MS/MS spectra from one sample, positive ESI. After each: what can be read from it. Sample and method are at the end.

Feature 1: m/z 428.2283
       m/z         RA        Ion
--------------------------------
  227.1074       0.29 C15H15O2+
  245.1176       0.27
  269.1179       0.28
  273.1125       0.31
  287.1280       0.43
  301.1440       0.36 C18H21O4+
  315.1230       0.46 C18H19O5+
  319.1548       0.29 C18H23O5+
  329.1384       0.33 C19H21O5+ loss of C2H13NO3
  329.1754       0.31 C20H25O4+ loss of CH9NO4
  333.1337       0.60 C18H21O6+ loss of C3H13NO2
  347.1493       0.56 C19H23O6+ loss of C2H11NO2
  347.1864       0.29 C20H27O5+ loss of CH7NO3
  351.1443       0.35 C18H23O7+ loss of C3H11NO
  361.1285       0.42
  365.1601       0.52 C19H25O7+ loss of C2H9NO
  375.1436       0.57
  375.1815       0.45 C21H27O6+ loss of 2 H2O + NH3
  379.1392       0.42
  393.1547       1.00
  393.1932       0.39
  411.1628       0.49
Call: Ion C21H34NO8+, likely [M+NH4]+ of C21H30O8; structure open. tR 6.1 min.

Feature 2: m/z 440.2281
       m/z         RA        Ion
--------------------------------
  257.1176       0.23
  285.1125       0.24
  299.1281       0.31
  313.1436       0.29 C19H21O4+
  327.1228       0.31 C19H19O5+
  327.1595       0.24 C20H23O4+
  331.1548       0.26 C19H23O5+
  341.1386       0.32 C20H21O5+ loss of C2H13NO3
  341.1754       0.26 C21H25O4+ loss of CH9NO4
  345.1335       0.44 C19H21O6+ loss of C3H13NO2
  359.1488       0.51 C20H23O6+ loss of C2H11NO2
  359.1866       0.37 C21H27O5+ loss of CH7NO3
  363.1441       0.28 C19H23O7+ loss of C3H11NO
  369.1702       0.26 C22H25O5+ loss of H9NO3
  373.1284       0.33
  377.1596       0.48 C20H25O7+ loss of C2H9NO
  387.1430       0.48
  387.1816       0.49 C22H27O6+ loss of 2 H2O + NH3
  391.1373       0.35
  405.1538       1.00
  405.1932       0.53
  423.1609       0.64
Call: Ion C22H34NO8+, likely [M+NH4]+ of C22H30O8; structure open. tR 6.0 min.

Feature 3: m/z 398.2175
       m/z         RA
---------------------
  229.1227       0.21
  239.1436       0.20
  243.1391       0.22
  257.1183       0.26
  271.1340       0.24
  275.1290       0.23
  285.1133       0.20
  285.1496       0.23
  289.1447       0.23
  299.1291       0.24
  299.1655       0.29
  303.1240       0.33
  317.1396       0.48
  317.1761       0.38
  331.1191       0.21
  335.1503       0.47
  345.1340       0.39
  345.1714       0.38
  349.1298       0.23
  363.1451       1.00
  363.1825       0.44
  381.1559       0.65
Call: Tentative composition C20H32NO7+. A better scan would help confirm this. tR 5.9 min.

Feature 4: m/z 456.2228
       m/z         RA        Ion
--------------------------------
  269.1174       0.39
  283.1328       0.35
  301.1436       0.37
  315.1228       0.41
  329.1387       0.43 C19H21O5+
  343.1173       0.45 C19H19O6+
  343.1546       0.47 C20H23O5+
  357.1328       0.34 C20H21O6+ loss of C2H13NO3
  357.1703       0.60 C21H25O5+ loss of CH9NO4
  361.1278       0.58 C19H21O7+ loss of C3H13NO2
  361.1658       0.41 C20H25O6+ loss of C2H9NO3
  375.1437       0.65 C20H23O7+ loss of C2H11NO2
  375.1815       0.52 C21H27O6+ loss of CH7NO3
  385.1648       0.37 C22H25O6+ loss of H9NO3
  389.1227       0.47
  393.1514       0.53
  403.1369       0.49
  403.1763       0.71 C22H27O7+ loss of 2 H2O + NH3
  407.1279       0.38
  421.1489       1.00
  421.1895       0.68
  439.1519       0.43
Call: Ion C22H34NO9+, likely [M+NH4]+ of C22H30O9; structure open. tR 5.8 min.

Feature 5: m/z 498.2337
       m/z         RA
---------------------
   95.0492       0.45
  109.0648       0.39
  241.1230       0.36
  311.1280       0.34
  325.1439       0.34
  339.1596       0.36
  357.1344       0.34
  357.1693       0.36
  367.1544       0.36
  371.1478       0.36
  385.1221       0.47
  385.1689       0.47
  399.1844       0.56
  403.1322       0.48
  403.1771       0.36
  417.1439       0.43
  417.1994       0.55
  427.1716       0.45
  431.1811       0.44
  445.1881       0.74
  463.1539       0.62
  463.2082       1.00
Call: The ion is C24H36NO10+. tR 6.0 min.

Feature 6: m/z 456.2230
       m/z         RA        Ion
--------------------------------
  283.1329       0.39
  297.1490       0.35 C19H21O3+
  315.1229       0.48
  315.1596       0.36 C19H23O4+
  325.1440       0.38 C20H21O4+
  329.1387       0.47 C19H21O5+
  343.1174       0.40 C19H19O6+
  343.1546       0.58 C20H23O5+
  357.1703       0.53 C21H25O5+ loss of CH9NO4
  361.1278       0.52 C19H21O7+ loss of C3H13NO2
  361.1657       0.48 C20H25O6+ loss of C2H9NO3
  375.1437       0.57 C20H23O7+ loss of C2H11NO2
  375.1814       0.59 C21H27O6+ loss of CH7NO3
  385.1633       0.38
  389.1224       0.38
  389.1609       0.43 C21H25O7+ loss of CH9NO2
  393.1546       0.52 C20H25O8+ loss of C2H9NO
  403.1763       0.92 C22H27O7+ loss of 2 H2O + NH3
  407.1260       0.50
  421.1476       0.85
  421.1878       1.00
  439.1477       0.38
Call: Ion C22H34NO9+, likely [M+NH4]+ of C22H30O9; structure open. tR 6.2 min.

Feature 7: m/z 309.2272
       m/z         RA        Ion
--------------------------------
   83.0492       0.06   C5H7O+
  101.0598       0.36  C5H9O2+
  102.0631       0.16
  111.0441       0.51  C6H7O2+
  112.0475       0.32
  117.0911       0.26 C6H13O2+
  129.0547       0.85  C6H9O3+
  130.0581       0.58
  145.1015       0.04  C11H13+
  147.0653       1.00 C6H11O4+
  148.0686       0.71
  175.1329       0.05 C9H19O3+
  189.0906       0.04
  201.1119       0.05
  202.1155       0.11
  203.1064       0.06
  217.1222       0.05
  231.1011       0.05
  245.1171       0.05
  245.1539       0.04
  291.1243       0.05
  291.1599       0.05
Call: Tentative composition C15H33O6+. tR 5.5 min.

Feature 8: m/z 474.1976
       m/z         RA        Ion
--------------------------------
  109.0649       0.47   C7H9O+
  173.0960       0.45 C12H13O+
  273.1124       0.56
  301.1075       0.49
  315.1230       0.60 C18H19O5+
  319.1180       0.51
  329.1017       0.44 C18H17O6+
  333.1334       0.57 C18H21O6+
  343.1179       0.51 C19H19O6+
  347.1124       0.47 C18H19O7+
  347.1494       0.53 C19H23O6+
  361.1281       0.75 C19H21O7+
  375.1432       0.56 C20H23O7+ loss of CH9NO4
  379.1392       0.82 C19H23O8+ loss of C2H9NO3
  389.1183       0.52
  393.1546       0.90 C20H25O8+ loss of CH7NO3
  403.1811       0.45
  407.1306       0.75
  411.1661       0.47 C20H27O9+ loss of CH5NO2
  421.1407       0.86
  421.1893       0.58
  439.1563       1.00
Call: The ion is C21H32NO11+. tR 5.5 min.

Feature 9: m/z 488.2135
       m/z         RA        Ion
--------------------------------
   95.0491       0.61   C6H7O+
  109.0649       0.62   C7H9O+
  123.0804       0.52  C8H11O+
  135.0804       0.49  C9H11O+
  167.0708       0.57 C9H11O3+
  287.1281       0.50
  315.1226       0.65
  329.1389       0.57 C19H21O5+
  333.1337       0.53
  343.1174       0.60 C19H19O6+
  347.1491       0.58 C19H23O6+
  357.1333       0.54 C20H21O6+
  361.1279       0.66 C19H21O7+
  375.1445       0.87 C20H23O7+
  389.1596       0.63 C21H25O7+ loss of CH9NO4
  393.1574       0.89
  403.1364       0.68
  407.1739       0.74
  421.1501       0.88 C21H25O9+ loss of CH9NO2
  435.1603       1.00
  439.1661       0.52
  453.1787       0.89
Call: The ion is C22H34NO11+. tR 5.8 min.

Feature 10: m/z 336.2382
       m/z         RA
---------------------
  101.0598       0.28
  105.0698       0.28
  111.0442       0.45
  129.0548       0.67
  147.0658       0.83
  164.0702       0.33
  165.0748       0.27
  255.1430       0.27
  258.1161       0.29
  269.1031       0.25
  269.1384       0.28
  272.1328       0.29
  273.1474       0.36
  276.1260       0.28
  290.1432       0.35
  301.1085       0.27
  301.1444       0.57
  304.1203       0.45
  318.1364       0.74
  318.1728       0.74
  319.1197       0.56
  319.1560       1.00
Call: The ion is C16H34NO6+. A better scan would help confirm this. tR 5.5 min.

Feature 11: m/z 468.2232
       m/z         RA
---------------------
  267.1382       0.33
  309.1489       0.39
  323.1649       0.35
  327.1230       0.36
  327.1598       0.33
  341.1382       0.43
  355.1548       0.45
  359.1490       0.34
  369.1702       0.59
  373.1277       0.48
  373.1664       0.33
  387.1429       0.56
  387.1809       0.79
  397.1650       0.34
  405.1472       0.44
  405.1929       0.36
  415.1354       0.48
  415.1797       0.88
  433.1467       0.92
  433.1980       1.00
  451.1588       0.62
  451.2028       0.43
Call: Ion C23H34NO9+, likely [M+NH4]+ of C23H30O9; structure open. tR 5.8 min.

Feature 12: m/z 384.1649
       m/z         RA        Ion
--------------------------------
  229.1224       0.26 C15H17O2+
  243.1025       0.25 C15H15O3+
  243.1390       0.27 C16H19O2+
  257.1182       0.27 C16H17O3+
  257.1545       0.25 C17H21O2+
  271.1339       0.29 C17H19O3+
  275.1289       0.34 C16H19O4+
  285.1134       0.24 C17H17O4+ loss of CH9NO4
  285.1495       0.36
  289.1084       0.28 C16H17O5+ loss of C2H9NO3
  289.1445       0.28 C17H21O4+ loss of CH5NO4
  303.1239       0.52 C17H19O5+ loss of CH7NO3
  303.1602       0.58
  321.1342       0.53 C17H21O6+ loss of CH5NO2
  321.1711       0.33
  331.1180       0.39 C18H19O6+ loss of 2 H2O + NH3
  331.1552       0.72
  335.1136       0.25 C17H19O7+ loss of CH7NO
  349.1287       0.91 C18H21O7+ loss of H2O + NH3
  349.1663       1.00
  367.1391       0.70 C18H23O8+ loss of NH3
  367.1772       0.63
Call: Ion C18H26NO8+, likely [M+NH4]+ of C18H22O8; structure open. tR 5.6 min.

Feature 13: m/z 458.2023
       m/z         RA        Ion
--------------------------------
   89.0598       0.44  C4H9O2+
  133.0862       0.34 C6H13O3+
  257.1176       0.41
  285.1136       0.41
  299.1291       0.42 C18H19O4+
  303.1241       0.41
  317.1399       0.44
  327.1241       0.35 C19H19O5+
  331.1185       0.42 C18H19O6+
  345.1343       0.63 C19H21O6+
  359.1502       0.39 C20H23O6+ loss of CH9NO4
  363.1451       0.69 C19H23O7+ loss of C2H9NO3
  373.1288       0.38 C20H21O7+ loss of CH11NO3
  377.1610       0.65 C20H25O7+ loss of CH7NO3
  381.1566       0.34
  391.1374       0.67
  395.1725       0.43
  405.1545       0.61 C21H25O8+ loss of 2 H2O + NH3
  405.1939       0.47
  409.1480       0.53
  423.1621       1.00
  441.1763       0.34 C21H29O10+ loss of NH3
Call: Ion C21H32NO10+, likely [M+NH4]+ of C21H28O10; structure open. tR 6.1 min.

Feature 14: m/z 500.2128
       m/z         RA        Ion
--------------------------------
   95.0493       0.34   C6H7O+
  151.0758       0.33 C9H11O2+
  215.1066       0.35 C14H15O2+
  299.1281       0.38
  313.1445       0.32
  327.1225       0.40
  341.1385       0.48 C20H21O5+
  355.1538       0.32 C21H23O5+
  359.1494       0.47 C20H23O6+
  369.1332       0.34 C21H21O6+
  373.1259       0.38
  387.1441       0.54 C21H23O7+
  401.1587       0.57 C22H25O7+ loss of CH9NO4
  405.1568       0.55
  415.1354       0.34
  419.1739       0.56
  429.1461       0.51
  433.1524       0.42
  437.1883       0.45 C18H31NO11+•
  447.1591       0.72
  451.1667       0.38
  465.1780       1.00
Call: The ion is C23H34NO11+. tR 5.5 min.

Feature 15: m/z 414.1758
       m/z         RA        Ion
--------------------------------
  241.1227       0.32 C16H17O2+
  273.1134       0.33 C16H17O4+
  287.1291       0.36 C17H19O4+
  301.1084       0.35 C17H17O5+
  301.1447       0.43 C18H21O4+
  305.1396       0.32 C17H21O5+
  315.1605       0.52
  319.1187       0.48 C17H19O6+ loss of C2H9NO3
  319.1557       0.41
  333.1344       0.52 C18H21O6+ loss of CH7NO3
  333.1714       0.65
  343.1558       0.44
  347.1135       0.38 C18H19O7+ loss of CH9NO2
  347.1509       0.32
  351.1452       0.55 C18H23O7+ loss of CH5NO2
  361.1284       0.40 C19H21O7+ loss of 2 H2O + NH3
  361.1666       0.89
  365.1245       0.39 C18H21O8+ loss of CH7NO
  379.1395       0.86 C19H23O8+ loss of H2O + NH3
  379.1774       1.00
  397.1506       0.55 C19H25O9+ loss of NH3
  397.1888       0.40
Call: Ion C19H28NO9+, likely [M+NH4]+ of C19H24O9; structure open. tR 5.8 min.

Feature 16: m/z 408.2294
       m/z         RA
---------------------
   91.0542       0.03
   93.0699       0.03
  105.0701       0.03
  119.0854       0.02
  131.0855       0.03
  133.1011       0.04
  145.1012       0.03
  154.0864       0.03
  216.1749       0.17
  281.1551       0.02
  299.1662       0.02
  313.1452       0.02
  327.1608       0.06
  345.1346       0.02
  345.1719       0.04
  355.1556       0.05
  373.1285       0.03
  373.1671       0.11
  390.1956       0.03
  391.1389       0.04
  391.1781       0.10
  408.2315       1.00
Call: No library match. No confident formula. By mass alone: 154.0864 C8H12NO2+, 145.1012 C11H13+, 133.1011 C10H13+, 131.0855 C10H11+, 119.0854 C9H11+, 105.0701 C8H9+, 93.0699 C7H9+, 91.0542 C7H7+. Often a marker: 91.0542 (benzyl or tropylium); isomers are possible. tR 6.1 min.

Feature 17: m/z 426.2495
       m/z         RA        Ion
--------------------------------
   94.0652       0.14   C6H8N+
   95.0492       0.14   C6H7O+
   96.0808       0.91  C6H10N+
   97.0649       0.16   C6H9O+
  109.0649       0.14   C7H9O+
  114.0914       0.16 C6H12NO+
  184.0972       0.14 C9H14NO3+
  231.1380       0.14 C15H19O2+
  285.1493       0.13
  313.1445       0.14 C19H21O4+
  327.1602       0.16 C20H23O4+ loss of C2H13NO3
  331.1552       0.17 C19H23O5+ loss of C3H13NO2
  345.1709       0.27 C20H25O5+ loss of C2H11NO2
  363.1444       0.13
  363.1821       0.13
  373.1660       0.27
  391.1379       0.20
  391.1768       0.49
  408.2349       1.00
  409.1489       0.16
  409.1877       0.24
  426.2534       0.34 C22H36NO7+ (precursor)
Call: Tentative composition C22H36NO7+. A better scan would help confirm this. tR 6.2 min.

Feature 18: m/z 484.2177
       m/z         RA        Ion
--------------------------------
  283.1338       0.28
  297.1499       0.27
  311.1290       0.31
  325.1447       0.35 C20H21O4+
  339.1610       0.26
  343.1555       0.38 C20H23O5+
  353.1392       0.29 C21H21O5+
  357.1335       0.28 C20H21O6+
  357.1711       0.31 C21H25O5+
  371.1506       0.50 C21H23O6+
  385.1649       0.48 C22H25O6+ loss of CH9NO4
  389.1637       0.39
  399.1452       0.27 C22H23O7+ loss of CH11NO3
  403.1378       0.33 C21H23O8+ loss of C2H11NO2
  403.1772       0.56
  413.1528       0.43
  417.1612       0.33
  421.1956       0.31 C18H31NO10+•
  431.1700       0.76 C23H27O8+ loss of 2 H2O + NH3
  435.1740       0.34
  449.1857       1.00
  467.2026       0.34
Call: The ion is C23H34NO10+. tR 5.7 min.

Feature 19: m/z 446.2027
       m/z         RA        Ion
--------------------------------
  167.0706       0.36 C9H11O3+
  231.1014       0.41 C14H15O3+
  245.1171       0.41 C15H17O3+
  273.1122       0.51
  287.1282       0.57 C17H19O4+
  291.1228       0.40
  301.1071       0.40 C17H17O5+
  305.1388       0.52 C17H21O5+
  315.1227       0.43 C18H19O5+
  319.1180       0.47 C17H19O6+
  333.1332       0.83 C18H21O6+
  347.1490       0.55 C19H23O6+ loss of CH9NO4
  351.1441       0.73 C18H23O7+ loss of C2H9NO3
  361.1282       0.61 C19H21O7+ loss of CH11NO3
  365.1225       0.38 C18H21O8+ loss of C2H11NO2
  365.1602       0.68 C19H25O7+ loss of CH7NO3
  375.1415       0.48
  379.1393       0.81 C19H23O8+ loss of CH9NO2
  383.1754       0.35
  393.1534       0.95 C20H25O8+ loss of 2 H2O + NH3
  397.1521       0.51
  411.1685       1.00
Call: Ion C20H32NO10+, likely [M+NH4]+ of C20H28O10; structure open. tR 5.7 min.

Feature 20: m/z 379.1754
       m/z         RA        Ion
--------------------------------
  145.1012       0.36  C11H13+
  157.1012       0.38  C12H13+
  171.1171       0.38  C13H15+
  183.1173       0.35  C14H15+
  187.1120       0.34 C13H15O+
  199.1121       0.41 C14H15O+
  207.1574       0.91
  213.1276       0.39 C15H17O+
  227.1073       0.43 C15H15O2+
  241.1223       0.47 C16H17O2+
  255.1387       0.57 C17H19O2+
  269.1536       0.42 C18H21O2+
  283.1335       0.42 C18H19O3+ loss of C2H8O4
  287.1293       0.34
  297.1488       0.47 C19H21O3+ loss of CH6O4
  301.1442       0.50 C18H21O4+ loss of C2H6O3
  315.1596       0.54 C19H23O4+ loss of CH2O2 + H2O
  333.1704       0.41 C19H25O5+ loss of CH2O2
  343.1546       0.70 C20H23O5+ loss of 2 H2O
  361.1656       0.84 C20H25O6+ loss of H2O
  362.1640       0.41
  379.1775       1.00 C20H27O7+ (precursor)
Call: Ion C20H27O7+, likely [M+H]+ of C20H26O7; structure open. tR 6.0 min.

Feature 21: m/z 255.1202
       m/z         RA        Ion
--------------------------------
   81.0701       0.06    C6H9+
   93.0700       0.05    C7H9+
   95.0856       0.04   C7H11+
  107.0856       0.07   C8H11+
  121.1013       0.06   C9H13+
  123.1169       0.08   C9H15+
  131.0856       0.05  C10H11+
  135.0805       0.09  C9H11O+
  149.0962       0.10 C10H13O+
  159.0808       0.04 C11H11O+ loss of H9NaO4
  163.0756       0.07 C10H11O2+ loss of CH9NaO3
  163.1119       0.05 C11H15O+ loss of H5NaO4
  177.0911       0.13 C11H13O2+ loss of H7NaO3
  181.0858       0.05 C10H13O3+ loss of CH7NaO2
  191.1070       0.06
  195.1011       0.12 C11H15O3+ loss of H5NaO2
  205.0861       0.06
  209.1171       0.05
  223.0967       0.12
  237.1115       0.08
  237.1477       0.04
  255.1204       1.00 C11H20NaO5+ (precursor)
Call: Tentative composition C11H20NaO5+. tR 5.8 min.

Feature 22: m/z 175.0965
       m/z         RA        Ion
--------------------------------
   83.0493       0.22 C5H7O+ loss of C3H8O3
   97.0649       0.14 C6H9O+ loss of C2H6O3
  111.0441       0.92 C6H7O2+ loss of C2H8O2
  115.0754       1.00 C6H11O2+ (*CCCCC(=O)OC)
  129.0547       0.51 C6H9O3+ loss of C2H6O
  143.0704       0.34 C7H11O3+ loss of CH4O
  161.0810       0.25 C7H13O4+ loss of CH2
Call: Likely Dimethyl adipate, COC(=O)CCCCC(=O)OC (C8H14O4, [M+H]+). Likely class: Fatty Acyls. tR 6.1 min.
Candidates for C8H14O4 [M+H]+, with the chance of each: 75% Dimethyl adipate, COC(=O)CCCCC(=O)OC; 25% other

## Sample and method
Source given for the study: environmental samples
Instrument: Q Exactive
Study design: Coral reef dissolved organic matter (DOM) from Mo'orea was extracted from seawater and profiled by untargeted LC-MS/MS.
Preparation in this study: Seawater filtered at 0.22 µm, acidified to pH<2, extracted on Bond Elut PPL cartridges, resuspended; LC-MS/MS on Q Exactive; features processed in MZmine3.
Method: Q Exactive LC-MS/MS, PPL extract
Material: seawater DOM (PPL extract)
Setting: coral reef, Mo'orea
Data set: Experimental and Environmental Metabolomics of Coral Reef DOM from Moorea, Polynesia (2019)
